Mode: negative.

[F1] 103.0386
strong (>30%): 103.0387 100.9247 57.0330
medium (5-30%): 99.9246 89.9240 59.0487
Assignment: Losses from the precursor: CH2O2 to 57.0330. The spectrum may be mixed. RT 1043 s. CE 21.5.

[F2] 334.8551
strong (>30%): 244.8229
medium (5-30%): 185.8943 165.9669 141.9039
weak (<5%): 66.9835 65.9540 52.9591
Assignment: Reads as inorganic or metal-containing ion. RT 1043 s. CE 21.5.

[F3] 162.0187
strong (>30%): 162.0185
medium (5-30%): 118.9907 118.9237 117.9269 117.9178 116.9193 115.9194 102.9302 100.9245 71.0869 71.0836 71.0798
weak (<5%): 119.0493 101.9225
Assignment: Reads as inorganic or metal-containing ion. The spectrum may be mixed. RT 1044 s. CE 21.5.

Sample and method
Source: Solanum lycopersicum
Mass spectrometer: Thermo Q Exactive Plus Orbitrap
Study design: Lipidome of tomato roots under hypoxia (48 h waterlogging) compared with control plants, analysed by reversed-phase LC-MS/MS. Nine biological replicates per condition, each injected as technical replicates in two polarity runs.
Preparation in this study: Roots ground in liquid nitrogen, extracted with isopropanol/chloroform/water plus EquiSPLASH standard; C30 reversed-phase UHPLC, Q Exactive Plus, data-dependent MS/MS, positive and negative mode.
Run details: material: roots; treatment: control (no waterlogging); method: C30 reversed phase, negative mode; extract: isopropanol/chloroform/methanol lipid extraction; strain: Moneymaker
Title: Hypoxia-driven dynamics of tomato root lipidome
